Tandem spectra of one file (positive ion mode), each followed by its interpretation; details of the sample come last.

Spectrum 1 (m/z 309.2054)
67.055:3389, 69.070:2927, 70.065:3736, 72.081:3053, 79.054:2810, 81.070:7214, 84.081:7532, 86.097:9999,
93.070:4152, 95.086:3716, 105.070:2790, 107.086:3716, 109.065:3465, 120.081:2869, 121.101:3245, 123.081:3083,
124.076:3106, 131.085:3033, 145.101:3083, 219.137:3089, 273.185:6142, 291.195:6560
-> Precursor loses H2O to 291.195, 2 H2O to 273.185. By mass alone: 145.101 C11H13+, 131.085 C10H11+, 121.101 C9H13+, 120.081 C8H10N+, 107.086 C8H11+, 105.070 C8H9+, 95.086 C7H11+, 93.070 C7H9+, 86.097 C5H12N+, 84.081 C5H10N+, 81.070 C6H9+, 79.054 C6H7+, 72.081 C4H10N+, 70.065 C4H8N+, 69.070 C5H9+, 67.055 C5H7+. RT 225 s.

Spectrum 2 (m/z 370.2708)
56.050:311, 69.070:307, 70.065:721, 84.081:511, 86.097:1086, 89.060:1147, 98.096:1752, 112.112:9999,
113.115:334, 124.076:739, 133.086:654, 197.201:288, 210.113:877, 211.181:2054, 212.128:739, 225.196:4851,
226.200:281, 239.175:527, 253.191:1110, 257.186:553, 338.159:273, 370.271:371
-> C19H36N3O4+; most likely C19H35N3O4 as [M+H]+. No structure assigned. Estimated probability 0.84. RT 225 s.
Fragment ions: m/z 70.065 C4H8N+ | m/z 84.081 C5H10N+ | m/z 86.097 C5H12N+ | m/z 98.096 C6H12N+ | m/z 112.112 C7H14N+ | m/z 124.076 C7H10NO+ | m/z 210.113 C11H16NO3+ | m/z 211.181 C12H23N2O+ | m/z 212.128 C11H18NO3+ | m/z 225.196 C13H25N2O+ | m/z 239.175 C13H23N2O2+ | m/z 253.191 C14H25N2O2+ | m/z 257.186 C13H25N2O3+ | m/z 370.271 C19H36N3O4+ (precursor)

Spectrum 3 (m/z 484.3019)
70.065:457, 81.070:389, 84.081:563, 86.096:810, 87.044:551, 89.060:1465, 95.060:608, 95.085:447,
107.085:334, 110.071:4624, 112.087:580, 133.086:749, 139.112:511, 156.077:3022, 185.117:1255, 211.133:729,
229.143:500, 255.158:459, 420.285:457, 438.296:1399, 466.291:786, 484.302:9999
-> Best ion formula, uncertain: C24H42N3O7+. Estimated probability 0.61. RT 223 s.
Fragment ions: m/z 70.065 C4H8N+ | m/z 81.070 C6H9+ | m/z 84.081 C5H10N+ | m/z 86.096 C5H12N+ | m/z 87.044 C4H7O2+ | m/z 95.060 C5H7N2+ | m/z 95.085 C7H11+ | m/z 107.085 C8H11+ | m/z 110.071 C5H8N3+ | m/z 112.087 C5H10N3+ | m/z 139.112 C9H15O+ | m/z 156.077 C6H10N3O2+ | m/z 185.117 C10H17O3+ | m/z 211.133 C12H19O3+ | m/z 229.143 C12H21O4+ | m/z 255.158 C14H23O4+ | m/z 420.285 C23H38N3O4+ | m/z 438.296 C23H40N3O5+ | m/z 466.291 C24H40N3O6+ | m/z 484.302 C24H42N3O7+ (precursor)

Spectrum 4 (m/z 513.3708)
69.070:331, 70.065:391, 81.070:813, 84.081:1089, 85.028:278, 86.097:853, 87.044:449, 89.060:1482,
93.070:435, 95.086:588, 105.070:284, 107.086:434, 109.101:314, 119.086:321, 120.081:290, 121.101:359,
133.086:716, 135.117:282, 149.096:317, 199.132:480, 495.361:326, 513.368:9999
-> Precursor loses H2O to 495.361. By mass alone: 149.096 C10H13O+, 135.117 C10H15+, 121.101 C9H13+, 120.081 C8H10N+, 119.086 C9H11+, 109.101 C8H13+, 107.086 C8H11+, 105.070 C8H9+, 95.086 C7H11+, 93.070 C7H9+, 89.060 C4H9O2+, 87.044 C4H7O2+, 86.097 C5H12N+, 85.028 C4H5O2+, 84.081 C5H10N+, 81.070 C6H9+, 70.065 C4H8N+, 69.070 C5H9+. RT 259 s.

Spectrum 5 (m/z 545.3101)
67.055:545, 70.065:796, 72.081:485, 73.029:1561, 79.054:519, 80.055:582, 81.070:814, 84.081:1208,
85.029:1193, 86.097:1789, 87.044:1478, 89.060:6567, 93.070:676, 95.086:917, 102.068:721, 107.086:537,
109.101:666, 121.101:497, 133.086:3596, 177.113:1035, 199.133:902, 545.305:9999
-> By mass alone: 121.101 C9H13+, 109.101 C8H13+, 107.086 C8H11+, 95.086 C7H11+, 93.070 C7H9+, 89.060 C4H9O2+, 87.044 C4H7O2+, 86.097 C5H12N+, 85.029 C4H5O2+, 84.081 C5H10N+, 81.070 C6H9+, 79.054 C6H7+, 73.029 C3H5O2+, 72.081 C4H10N+, 70.065 C4H8N+, 67.055 C5H7+. RT 254 s.

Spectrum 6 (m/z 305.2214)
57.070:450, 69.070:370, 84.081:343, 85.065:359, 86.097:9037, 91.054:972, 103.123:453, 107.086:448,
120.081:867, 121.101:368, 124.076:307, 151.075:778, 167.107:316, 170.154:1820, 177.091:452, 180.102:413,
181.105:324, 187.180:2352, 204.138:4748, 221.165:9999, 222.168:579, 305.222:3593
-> Tentative formulas, best first: C18H29N2O2+ (94% of fragment height). Top candidate: [M+H]+ of C18H28N2O2. Assuming C18H29N2O2+: main product ions: 221.165 C13H21N2O+, 204.138 C13H18NO+, 187.180 C10H23N2O+, 180.102 C10H14NO2+, 177.091 C11H13O2+, 170.154 C10H20NO+, 151.075 C9H11O2+, 120.081 C8H10N+, 107.086 C8H11+, 103.123 C5H15N2+, 91.054 C7H7+, 86.097 C5H12N+, 57.070 C4H9+. RT 253 s.

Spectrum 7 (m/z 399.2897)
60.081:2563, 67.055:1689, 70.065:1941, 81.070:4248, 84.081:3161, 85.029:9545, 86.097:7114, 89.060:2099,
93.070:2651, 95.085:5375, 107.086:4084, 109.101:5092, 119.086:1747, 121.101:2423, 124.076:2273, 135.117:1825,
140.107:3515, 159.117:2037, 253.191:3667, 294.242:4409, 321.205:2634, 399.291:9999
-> By mass alone: 159.117 C12H15+, 135.117 C10H15+, 121.101 C9H13+, 119.086 C9H11+, 109.101 C8H13+, 107.086 C8H11+, 95.085 C7H11+, 93.070 C7H9+, 89.060 C4H9O2+, 86.097 C5H12N+, 85.029 C4H5O2+, 84.081 C5H10N+, 81.070 C6H9+, 70.065 C4H8N+, 67.055 C5H7+, 60.081 C3H10N+. RT 256 s.

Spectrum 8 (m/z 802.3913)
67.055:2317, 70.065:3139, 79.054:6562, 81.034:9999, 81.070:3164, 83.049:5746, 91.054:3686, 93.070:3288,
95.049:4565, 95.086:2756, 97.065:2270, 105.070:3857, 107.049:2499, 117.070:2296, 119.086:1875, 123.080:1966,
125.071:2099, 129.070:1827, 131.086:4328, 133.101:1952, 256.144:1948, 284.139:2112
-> C40H52N9O9+; most likely C40H51N9O9 as [M+H]+. No structure assigned. A better scan would help confirm this. Estimated probability 0.78. RT 237 s.
Fragment ions: m/z 67.055 C5H7+ | m/z 70.065 C4H8N+ | m/z 79.054 C6H7+ | m/z 81.034 C5H5O+ | m/z 81.070 C6H9+ | m/z 83.049 C5H7O+ | m/z 91.054 C7H7+ | m/z 93.070 C7H9+ | m/z 95.049 C6H7O+ | m/z 95.086 C7H11+ | m/z 97.065 C6H9O+ | m/z 105.070 C8H9+ | m/z 107.049 C7H7O+ | m/z 117.070 C9H9+ | m/z 119.086 C9H11+ | m/z 123.080 C8H11O+ | m/z 125.071 C6H9N2O+ | m/z 129.070 C10H9+ | m/z 131.086 C10H11+ | m/z 256.144 C15H18N3O+ | m/z 284.139 C16H18N3O2+

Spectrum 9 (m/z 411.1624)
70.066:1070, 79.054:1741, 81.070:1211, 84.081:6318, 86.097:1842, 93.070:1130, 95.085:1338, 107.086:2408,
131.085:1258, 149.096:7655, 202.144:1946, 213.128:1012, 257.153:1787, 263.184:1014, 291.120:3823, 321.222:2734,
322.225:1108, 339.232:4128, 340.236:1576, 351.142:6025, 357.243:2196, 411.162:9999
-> Precursor loses C2H4O2 to 351.142. By mass alone: 131.085 C10H11+, 107.086 C8H11+, 95.085 C7H11+, 93.070 C7H9+, 86.097 C5H12N+, 84.081 C5H10N+, 81.070 C6H9+, 79.054 C6H7+, 70.066 C4H8N+. RT 255 s.

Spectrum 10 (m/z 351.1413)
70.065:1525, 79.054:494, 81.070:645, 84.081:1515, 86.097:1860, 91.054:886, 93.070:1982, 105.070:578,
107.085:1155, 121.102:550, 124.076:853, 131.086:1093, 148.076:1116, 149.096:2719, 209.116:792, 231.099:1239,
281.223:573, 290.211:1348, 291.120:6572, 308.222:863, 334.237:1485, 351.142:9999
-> Precursor loses C2H4O2 to 291.120. By mass alone: 131.086 C10H11+, 121.102 C9H13+, 107.085 C8H11+, 105.070 C8H9+, 93.070 C7H9+, 91.054 C7H7+, 86.097 C5H12N+, 84.081 C5H10N+, 81.070 C6H9+, 79.054 C6H7+, 70.065 C4H8N+. RT 244 s.

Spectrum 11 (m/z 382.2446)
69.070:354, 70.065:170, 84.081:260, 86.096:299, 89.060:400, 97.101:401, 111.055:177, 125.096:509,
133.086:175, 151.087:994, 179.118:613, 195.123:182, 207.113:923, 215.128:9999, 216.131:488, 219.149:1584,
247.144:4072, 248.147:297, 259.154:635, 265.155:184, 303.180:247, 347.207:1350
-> Precursor loses H2O + NH3 to 347.207. RT 227 s.

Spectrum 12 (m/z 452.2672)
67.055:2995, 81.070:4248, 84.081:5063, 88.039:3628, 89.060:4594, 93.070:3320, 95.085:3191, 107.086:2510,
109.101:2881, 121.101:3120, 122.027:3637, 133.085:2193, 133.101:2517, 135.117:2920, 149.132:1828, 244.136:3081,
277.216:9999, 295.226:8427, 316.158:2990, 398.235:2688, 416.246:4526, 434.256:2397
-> C21H42NO7S+; most likely C21H41NO7S as [M+H]+. No structure assigned. Estimated probability 0.78. RT 229 s.
Fragment ions: m/z 67.055 C5H7+ | m/z 81.070 C6H9+ | m/z 84.081 C5H10N+ | m/z 88.039 C3H6NO2+ | m/z 89.060 C4H9O2+ | m/z 93.070 C7H9+ | m/z 95.085 C7H11+ | m/z 107.086 C8H11+ | m/z 109.101 C8H13+ | m/z 121.101 C9H13+ | m/z 122.027 C3H8NO2S+ | m/z 135.117 C10H15+ | m/z 149.132 C11H17+ | m/z 244.136 C12H22NO2S+ | m/z 277.216 C18H29O2+ | m/z 295.226 C18H31O3+ | m/z 398.235 C21H36NO4S+ | m/z 416.246 C21H38NO5S+ | m/z 434.256 C21H40NO6S+

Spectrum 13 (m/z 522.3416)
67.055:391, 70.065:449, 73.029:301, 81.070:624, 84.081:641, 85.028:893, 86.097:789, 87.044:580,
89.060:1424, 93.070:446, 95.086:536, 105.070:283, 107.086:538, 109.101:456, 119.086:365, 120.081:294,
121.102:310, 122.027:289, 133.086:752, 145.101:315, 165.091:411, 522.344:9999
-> C29H48NO7+; most likely C29H47NO7 as [M+H]+. No structure assigned. A better scan would help confirm this. Estimated probability 0.74. RT 258 s.
Fragment ions: m/z 67.055 C5H7+ | m/z 70.065 C4H8N+ | m/z 73.029 C3H5O2+ | m/z 81.070 C6H9+ | m/z 84.081 C5H10N+ | m/z 85.028 C4H5O2+ | m/z 86.097 C5H12N+ | m/z 87.044 C4H7O2+ | m/z 93.070 C7H9+ | m/z 95.086 C7H11+ | m/z 105.070 C8H9+ | m/z 107.086 C8H11+ | m/z 109.101 C8H13+ | m/z 119.086 C9H11+ | m/z 120.081 C8H10N+ | m/z 121.102 C9H13+ | m/z 145.101 C11H13+ | m/z 165.091 C10H13O2+ | m/z 522.344 C29H48NO7+ (precursor)

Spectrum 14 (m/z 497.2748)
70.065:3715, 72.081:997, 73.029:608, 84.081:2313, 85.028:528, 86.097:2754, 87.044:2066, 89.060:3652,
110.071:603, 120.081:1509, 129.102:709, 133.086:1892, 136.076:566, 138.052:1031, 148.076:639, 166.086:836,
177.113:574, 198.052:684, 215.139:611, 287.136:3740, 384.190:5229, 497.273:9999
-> Best ion formula, uncertain: C25H38N4NaO5+. Another ion of the same compound would help confirm this. Estimated probability 0.51. RT 211 s.
Fragment ions: m/z 70.065 C4H8N+ | m/z 72.081 C4H10N+ | m/z 73.029 C3H5O2+ | m/z 84.081 C5H10N+ | m/z 85.028 C4H5O2+ | m/z 86.097 C5H12N+ | m/z 87.044 C4H7O2+ | m/z 110.071 C5H8N3+ | m/z 120.081 C8H10N+ | m/z 129.102 C6H13N2O+ | m/z 136.076 C8H10NO+ | m/z 138.052 C5H9NNaO2+ | m/z 148.076 C9H10NO+ | m/z 166.086 C9H12NO2+ | m/z 215.139 C10H19N2O3+ | m/z 497.273 C25H38N4NaO5+ (precursor)

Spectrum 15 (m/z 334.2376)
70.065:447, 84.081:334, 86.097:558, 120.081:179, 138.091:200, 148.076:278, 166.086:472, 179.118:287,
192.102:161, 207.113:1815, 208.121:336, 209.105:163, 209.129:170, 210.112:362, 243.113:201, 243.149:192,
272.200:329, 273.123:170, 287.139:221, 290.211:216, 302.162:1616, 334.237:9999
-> Best ion formula, uncertain: C20H32NO3+. A better scan would help confirm this. RT 220 s.

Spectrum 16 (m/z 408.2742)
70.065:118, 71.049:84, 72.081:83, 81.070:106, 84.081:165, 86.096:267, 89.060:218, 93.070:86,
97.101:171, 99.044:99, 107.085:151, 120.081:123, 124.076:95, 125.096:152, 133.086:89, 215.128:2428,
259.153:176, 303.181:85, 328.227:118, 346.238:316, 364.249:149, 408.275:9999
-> Best ion formula, uncertain: C23H38NO5+. Estimated probability 0.69. RT 231 s.
Fragment ions: m/z 70.065 C4H8N+ | m/z 81.070 C6H9+ | m/z 84.081 C5H10N+ | m/z 86.096 C5H12N+ | m/z 97.101 C7H13+ | m/z 99.044 C5H7O2+ | m/z 107.085 C8H11+ | m/z 120.081 C8H10N+ | m/z 125.096 C8H13O+ | m/z 215.128 C11H19O4+ | m/z 259.153 C13H23O5+ | m/z 328.227 C21H30NO2+ | m/z 346.238 C21H32NO3+ | m/z 364.249 C21H34NO4+ | m/z 408.275 C23H38NO5+ (precursor)

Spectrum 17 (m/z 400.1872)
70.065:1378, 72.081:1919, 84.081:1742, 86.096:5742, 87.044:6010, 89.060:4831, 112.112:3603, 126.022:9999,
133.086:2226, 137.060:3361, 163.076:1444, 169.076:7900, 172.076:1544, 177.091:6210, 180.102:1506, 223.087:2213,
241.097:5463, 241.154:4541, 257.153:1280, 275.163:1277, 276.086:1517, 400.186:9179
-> Tentative formulas, best first: C21H26N3O5+ (100% of fragment height). By mass alone: 112.112 C7H14N+, 89.060 C4H9O2+, 87.044 C4H7O2+, 86.096 C5H12N+, 84.081 C5H10N+, 72.081 C4H10N+, 70.065 C4H8N+. RT 218 s.

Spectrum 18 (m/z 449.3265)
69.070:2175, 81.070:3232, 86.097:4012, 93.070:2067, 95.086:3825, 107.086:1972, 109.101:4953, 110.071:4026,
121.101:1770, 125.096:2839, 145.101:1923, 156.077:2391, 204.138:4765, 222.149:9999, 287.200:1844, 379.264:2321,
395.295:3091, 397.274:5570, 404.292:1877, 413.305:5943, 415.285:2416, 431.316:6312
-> Precursor loses H2O to 431.316, 2 H2O to 413.305, 3 H2O to 395.295. By mass alone: 145.101 C11H13+, 121.101 C9H13+, 109.101 C8H13+, 107.086 C8H11+, 95.086 C7H11+, 93.070 C7H9+, 86.097 C5H12N+, 81.070 C6H9+, 69.070 C5H9+. RT 257 s.

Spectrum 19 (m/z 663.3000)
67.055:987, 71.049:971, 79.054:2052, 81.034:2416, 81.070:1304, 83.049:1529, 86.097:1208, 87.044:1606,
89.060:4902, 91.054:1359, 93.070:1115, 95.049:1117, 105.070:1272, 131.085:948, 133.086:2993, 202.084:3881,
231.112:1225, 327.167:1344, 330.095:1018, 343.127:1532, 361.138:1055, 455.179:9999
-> By mass alone: 131.085 C10H11+, 105.070 C8H9+, 93.070 C7H9+, 91.054 C7H7+, 89.060 C4H9O2+, 87.044 C4H7O2+, 86.097 C5H12N+, 81.070 C6H9+, 81.034 C5H5O+, 79.054 C6H7+, 71.049 C4H7O+, 67.055 C5H7+. RT 262 s.

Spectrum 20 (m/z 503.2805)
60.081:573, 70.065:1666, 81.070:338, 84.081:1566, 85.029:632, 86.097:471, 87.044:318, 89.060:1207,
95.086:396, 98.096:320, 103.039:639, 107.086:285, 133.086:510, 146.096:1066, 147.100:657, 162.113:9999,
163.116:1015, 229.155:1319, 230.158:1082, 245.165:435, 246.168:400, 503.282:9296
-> By mass alone: 146.096 C10H12N+, 103.039 C4H7O3+, 89.060 C4H9O2+, 85.029 C4H5O2+, 84.081 C5H10N+, 70.065 C4H8N+, 60.081 C3H10N+. RT 255 s.

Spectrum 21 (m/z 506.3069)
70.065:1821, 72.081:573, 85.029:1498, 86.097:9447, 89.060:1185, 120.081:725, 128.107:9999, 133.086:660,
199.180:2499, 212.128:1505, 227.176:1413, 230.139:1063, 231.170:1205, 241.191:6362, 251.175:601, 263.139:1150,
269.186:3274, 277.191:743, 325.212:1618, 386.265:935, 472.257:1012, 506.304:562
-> Best ion formula, uncertain: C23H44N3O9+. Estimated probability 0.73. RT 210 s.
Fragment ions: m/z 70.065 C4H8N+ | m/z 72.081 C4H10N+ | m/z 85.029 C4H5O2+ | m/z 86.097 C5H12N+ | m/z 89.060 C4H9O2+ | m/z 120.081 C8H10N+ | m/z 128.107 C7H14NO+ | m/z 199.180 C11H23N2O+ | m/z 212.128 C11H18NO3+ | m/z 227.176 C12H23N2O2+ | m/z 230.139 C11H20NO4+ | m/z 231.170 C11H23N2O3+ | m/z 241.191 C13H25N2O2+ | m/z 251.175 C14H23N2O2+ | m/z 263.139 C14H19N2O3+ | m/z 269.186 C14H25N2O3+ | m/z 277.191 C16H25N2O2+ | m/z 325.212 C17H29N2O4+ | m/z 386.265 C19H36N3O5+ | m/z 506.304 C23H44N3O9+ (precursor)

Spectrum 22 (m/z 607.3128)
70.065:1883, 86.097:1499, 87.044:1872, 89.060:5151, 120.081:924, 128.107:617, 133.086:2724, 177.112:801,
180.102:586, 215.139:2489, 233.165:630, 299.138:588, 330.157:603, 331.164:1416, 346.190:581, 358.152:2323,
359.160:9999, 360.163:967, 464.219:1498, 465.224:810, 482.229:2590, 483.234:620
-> Best ion formula, uncertain: C33H43N4O7+. A better scan would help confirm this. Estimated probability 0.83. RT 224 s.
Fragment ions: m/z 70.065 C4H8N+ | m/z 86.097 C5H12N+ | m/z 87.044 C4H7O2+ | m/z 120.081 C8H10N+ | m/z 128.107 C7H14NO+ | m/z 180.102 C10H14NO2+ | m/z 215.139 C10H19N2O3+ | m/z 233.165 C14H21N2O+ | m/z 299.138 C17H19N2O3+ | m/z 331.164 C18H23N2O4+ | m/z 346.190 C22H24N3O+ | m/z 358.152 C19H22N2O5+• | m/z 359.160 C19H23N2O5+ | m/z 464.219 C26H30N3O5+ | m/z 465.224 C28H33O6+ | m/z 482.229 C26H32N3O6+
Chance of each structure for C33H42N4O7 [M+H]+: CCC1=C(C)C(Cc2[nH]c(CC3=C(CCC(=O)O)C(=CO)C(C=C4NC(=O)C(C)C4CC)N3)c(CCC(=O)O)c2C)=NC1=O (0.11) | C=CC1=C(C)C(Cc2[nH]c(Cc3[nH]c(C=C4NC(=O)C(C)C4CC)c(C)c3CC(O)C(=O)O)c(CCC(=O)O)c2C)NC1=O (0.04) | CCC1=C(C)C(Cc2[nH]c(CC34NC(C=C5NC(=O)C(C)C5CC)=C(C)C3(CCC(=O)O)O4)c(CCC(=O)O)c2C)=NC1=O (0.03) | not listed (0.82)

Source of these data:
Organism: Homo sapiens
MS platform: Q Exactive
Study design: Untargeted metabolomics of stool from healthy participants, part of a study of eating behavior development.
Extract: ethanol-water (9:1)
Clinical group: healthy
Method: C18 RP-UHPLC, Q Exactive, positive mode
Material: stool
Title: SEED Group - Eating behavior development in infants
